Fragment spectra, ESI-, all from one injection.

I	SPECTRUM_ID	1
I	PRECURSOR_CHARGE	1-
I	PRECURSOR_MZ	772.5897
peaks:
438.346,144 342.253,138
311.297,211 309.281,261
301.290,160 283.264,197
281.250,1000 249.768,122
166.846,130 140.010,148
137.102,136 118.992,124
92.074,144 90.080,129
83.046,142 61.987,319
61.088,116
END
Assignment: Tentative composition C43H83NO8P-. Class: Glycerophospholipids. tR 12.1 min. Collision energy 24.
Peak formulas, by exact mass: m/z 118.992 C3H4O3P-; m/z 281.250 C18H33O2-; m/z 283.264 C18H35O2-; m/z 301.290 C22H37-; m/z 309.281 C20H37O2-; m/z 311.297 C20H39O2-

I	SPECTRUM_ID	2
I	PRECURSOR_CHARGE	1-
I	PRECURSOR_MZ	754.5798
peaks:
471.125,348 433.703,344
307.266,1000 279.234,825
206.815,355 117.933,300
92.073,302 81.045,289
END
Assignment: Tentative composition C43H81NO7P-. This ion alone may not settle the call. tR 12.1 min. Collision energy 24.
Peak formulas, by exact mass: m/z 92.073 C3H10NO2-; m/z 279.234 C18H31O2-; m/z 307.266 C20H35O2-

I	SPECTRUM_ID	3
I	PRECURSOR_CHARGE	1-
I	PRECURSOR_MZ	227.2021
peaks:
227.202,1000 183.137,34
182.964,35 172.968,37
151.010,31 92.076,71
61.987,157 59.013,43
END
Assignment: Tentative composition C14H27O2-. May be an in-source fragment. tR 12.1 min. Collision energy 24.

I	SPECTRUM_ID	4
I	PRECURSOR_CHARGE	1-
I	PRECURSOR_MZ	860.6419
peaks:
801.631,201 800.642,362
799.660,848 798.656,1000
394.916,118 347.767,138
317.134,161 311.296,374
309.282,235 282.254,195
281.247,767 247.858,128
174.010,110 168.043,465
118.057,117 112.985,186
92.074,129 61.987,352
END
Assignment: The ion is C47H91NO10P-. tR 12.2 min. Collision energy 24.

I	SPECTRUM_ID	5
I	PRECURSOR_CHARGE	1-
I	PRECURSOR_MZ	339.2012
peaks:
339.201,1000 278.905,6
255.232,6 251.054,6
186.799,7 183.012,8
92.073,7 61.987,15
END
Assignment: Tentative composition C19H31O3S-. tR 12.2 min. Collision energy 24.

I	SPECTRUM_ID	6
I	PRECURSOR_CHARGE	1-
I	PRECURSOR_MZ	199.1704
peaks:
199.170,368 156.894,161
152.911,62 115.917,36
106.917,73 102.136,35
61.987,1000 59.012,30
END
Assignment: Reads as inorganic or metal-containing ion. The spectrum may be mixed. tR 12.2 min. Collision energy 24.

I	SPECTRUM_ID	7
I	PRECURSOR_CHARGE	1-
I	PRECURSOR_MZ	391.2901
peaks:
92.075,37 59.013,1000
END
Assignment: Tentative formulas, best first: C21H43O4S- (score 0.25, explains 63%). tR 12.1 min. Collision energy 24.

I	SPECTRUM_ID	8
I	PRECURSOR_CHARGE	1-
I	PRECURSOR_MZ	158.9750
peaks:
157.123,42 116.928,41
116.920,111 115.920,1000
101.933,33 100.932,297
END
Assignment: Reads as inorganic or metal-containing ion. tR 12.2 min. Collision energy 24.

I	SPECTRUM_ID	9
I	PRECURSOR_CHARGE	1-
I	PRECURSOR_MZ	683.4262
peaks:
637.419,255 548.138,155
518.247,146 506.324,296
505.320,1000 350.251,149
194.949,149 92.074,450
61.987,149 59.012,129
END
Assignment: Losses from the precursor: CH2O2 to 637.419. tR 12.2 min. Collision energy 24.

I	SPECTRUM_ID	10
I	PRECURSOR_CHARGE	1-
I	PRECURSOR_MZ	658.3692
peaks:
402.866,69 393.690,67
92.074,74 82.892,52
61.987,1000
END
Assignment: Tentative formulas, best first: C29H56NO15- (score 0.15, explains 49%). tR 12.1 min. Collision energy 24.

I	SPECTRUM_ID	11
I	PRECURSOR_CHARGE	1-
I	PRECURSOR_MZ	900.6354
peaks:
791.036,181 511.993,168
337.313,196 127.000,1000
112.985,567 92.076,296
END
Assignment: Tentative composition C47H92NNaO11P-. This ion alone may not settle the call. tR 12.2 min. Collision energy 24.
Peak formulas, by exact mass: m/z 112.985 C2H2NaO4-; m/z 127.000 C3H4NaO4-

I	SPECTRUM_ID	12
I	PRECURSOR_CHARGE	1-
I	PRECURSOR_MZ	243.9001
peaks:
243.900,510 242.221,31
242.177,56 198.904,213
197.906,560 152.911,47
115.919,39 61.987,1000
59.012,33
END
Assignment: Reads as inorganic or metal-containing ion. tR 12.1 min. Collision energy 24.

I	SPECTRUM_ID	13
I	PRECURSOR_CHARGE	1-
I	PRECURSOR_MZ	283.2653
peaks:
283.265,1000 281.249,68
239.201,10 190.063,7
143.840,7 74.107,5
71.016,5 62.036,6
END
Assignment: Tentative composition C18H35O2-. May be an in-source fragment. tR 12.1 min. Collision energy 24.

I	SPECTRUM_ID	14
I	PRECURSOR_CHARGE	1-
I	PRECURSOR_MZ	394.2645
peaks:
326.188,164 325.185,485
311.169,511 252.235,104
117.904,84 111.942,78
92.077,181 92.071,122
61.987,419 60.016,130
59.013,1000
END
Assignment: Tentative formulas, best first: C19H40NO5S- (score 0.21, explains 42%). tR 12.1 min. Collision energy 24.

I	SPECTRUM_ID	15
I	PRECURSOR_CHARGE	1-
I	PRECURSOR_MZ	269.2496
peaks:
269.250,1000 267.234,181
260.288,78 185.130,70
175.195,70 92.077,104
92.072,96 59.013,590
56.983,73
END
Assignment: Likely formula C17H34O2 ([M-H]-, ion C17H33O2-). The spectrum may be mixed. tR 12.1 min. Collision energy 24.

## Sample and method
Organism: Homo sapiens
MS platform: Thermo Q Exactive Orbitrap
Material: cultured cells
Genotype: IFITM3 overexpression
Strain: K562
Run details: group: K562 Oe-IFITM3; chromatography: Reversed phase; ACQUITY UPLC HSS T3 (150 x 2.1mm,1.8um)
Title: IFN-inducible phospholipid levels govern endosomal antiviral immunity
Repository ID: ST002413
